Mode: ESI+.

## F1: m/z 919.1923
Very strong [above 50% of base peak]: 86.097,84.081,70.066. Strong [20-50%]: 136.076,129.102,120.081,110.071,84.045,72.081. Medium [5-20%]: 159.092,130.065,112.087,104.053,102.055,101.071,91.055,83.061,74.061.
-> Fragments with one fitting formula: 159.092 C10H11N2+, 130.065 C9H8N+, 120.081 C8H10N+, 112.087 C5H10N3+, 110.071 C5H8N3+, 102.055 C4H8NO2+, 101.071 C4H9N2O+, 91.055 C7H7+, 86.097 C5H12N+, 84.081 C5H10N+, 84.045 C4H6NO+, 83.061 C4H7N2+, 74.061 C3H8NO+, 72.081 C4H10N+, 70.066 C4H8N+. Observed at 6.1 min.

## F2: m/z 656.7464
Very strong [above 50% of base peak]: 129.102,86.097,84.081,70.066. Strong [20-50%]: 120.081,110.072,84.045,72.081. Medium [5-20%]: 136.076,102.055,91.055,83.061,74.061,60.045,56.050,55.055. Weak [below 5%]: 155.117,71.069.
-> Fragments with one fitting formula: 120.081 C8H10N+, 110.072 C5H8N3+, 102.055 C4H8NO2+, 91.055 C7H7+, 86.097 C5H12N+, 84.081 C5H10N+, 84.045 C4H6NO+, 83.061 C4H7N2+, 74.061 C3H8NO+, 72.081 C4H10N+, 70.066 C4H8N+, 60.045 C2H6NO+, 56.050 C3H6N+, 55.055 C4H7+. Observed at 6.1 min.

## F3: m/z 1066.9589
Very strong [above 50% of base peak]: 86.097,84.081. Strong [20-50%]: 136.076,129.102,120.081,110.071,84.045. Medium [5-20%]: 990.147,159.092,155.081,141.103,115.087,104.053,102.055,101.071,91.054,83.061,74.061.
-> Fragments with one fitting formula: 159.092 C10H11N2+, 120.081 C8H10N+, 115.087 C5H11N2O+, 110.071 C5H8N3+, 102.055 C4H8NO2+, 101.071 C4H9N2O+, 91.054 C7H7+, 86.097 C5H12N+, 84.081 C5H10N+, 84.045 C4H6NO+, 83.061 C4H7N2+, 74.061 C3H8NO+. Observed at 6.1 min.

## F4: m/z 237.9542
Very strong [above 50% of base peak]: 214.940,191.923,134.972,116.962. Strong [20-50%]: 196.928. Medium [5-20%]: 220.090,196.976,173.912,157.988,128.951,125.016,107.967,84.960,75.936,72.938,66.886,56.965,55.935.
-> Reads as inorganic or metal-containing ion. Confidence 0.80. Observed at 6.7 min.

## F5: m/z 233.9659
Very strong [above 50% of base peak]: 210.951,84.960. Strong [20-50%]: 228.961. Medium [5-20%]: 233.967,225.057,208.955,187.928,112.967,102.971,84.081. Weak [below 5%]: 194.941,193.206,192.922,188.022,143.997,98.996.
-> Reads as inorganic or metal-containing ion. Confidence 0.80. Observed at 6.3 min.

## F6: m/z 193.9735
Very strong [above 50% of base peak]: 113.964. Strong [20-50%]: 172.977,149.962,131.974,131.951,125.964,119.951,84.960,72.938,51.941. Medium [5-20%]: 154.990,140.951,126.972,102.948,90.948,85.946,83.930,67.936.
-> Reads as inorganic or metal-containing ion. Confidence 0.80. Observed at 6.3 min.

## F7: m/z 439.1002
Very strong [above 50% of base peak]: 439.101 [C17H20N4O8P+ precursor]. Medium [5-20%]: 421.090 [C17H18N4O7P+ loss of H2O],396.095 [C16H19N3O7P+ loss of HNCO],341.124 [C17H17N4O4+ loss of H3PO4],243.088,172.087 [C10H10N3+],159.092 [C10H11N2+],152.057 [C4H10NO5+],136.062 [C4H10NO4+],98.985,81.034 [C5H5O+]. Weak [below 5%]: 359.135 [C17H19N4O5+ loss of HPO3],323.113,229.084,198.103 [C12H12N3+],129.103 [C6H13N2O+],99.044 [C5H7O2+],97.029 [C5H5O2+].
-> Ion C17H20N4O8P+, likely [M+H]+ of C17H19N4O8P; structure open. Confidence 0.83. Observed at 6.4 min.
Possible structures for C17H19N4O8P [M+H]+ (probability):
  Cc1cc2nc3c(O)nc(=O)nc-3n(CC(O)C(O)C3COP(=O)(O)O3)c2cc1C: 15%
  Cc1cc2nc3c(=O)[nH]c(=O)nc-3n(CC(O)C3OP(=O)(O)OCC3O)c2cc1C (in silico): 3%
  Cc1cc2nc3c(=O)[nH]c(=O)nc-3n(C=CC(O)C(O)COP(=O)(O)O)c2cc1C (in silico): 3%
  other: 79%

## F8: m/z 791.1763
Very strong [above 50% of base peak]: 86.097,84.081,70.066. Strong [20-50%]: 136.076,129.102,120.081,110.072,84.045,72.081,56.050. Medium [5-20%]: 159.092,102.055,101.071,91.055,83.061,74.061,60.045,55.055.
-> Fragments with one fitting formula: 159.092 C10H11N2+, 120.081 C8H10N+, 110.072 C5H8N3+, 102.055 C4H8NO2+, 101.071 C4H9N2O+, 91.055 C7H7+, 86.097 C5H12N+, 84.081 C5H10N+, 84.045 C4H6NO+, 83.061 C4H7N2+, 74.061 C3H8NO+, 72.081 C4H10N+, 70.066 C4H8N+, 60.045 C2H6NO+, 56.050 C3H6N+, 55.055 C4H7+. Observed at 6.1 min.

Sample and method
Organism or sample type: Golden Syrian hamster
Acquired on: Q Exactive Plus
Preparation in this study: Tissue homogenized in water, then 50% methanol; pellet extracted with dichloromethane:methanol 3:1; extracts combined. Thermo Vanquish UHPLC, Kinetex C8 column, Q Exactive Plus, positive mode MS/MS.
Study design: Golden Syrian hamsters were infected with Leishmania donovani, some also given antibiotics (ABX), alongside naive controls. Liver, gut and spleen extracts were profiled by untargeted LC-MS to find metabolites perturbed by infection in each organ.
Material: liver
Treatment: no antibiotics
Health: uninfected
Method: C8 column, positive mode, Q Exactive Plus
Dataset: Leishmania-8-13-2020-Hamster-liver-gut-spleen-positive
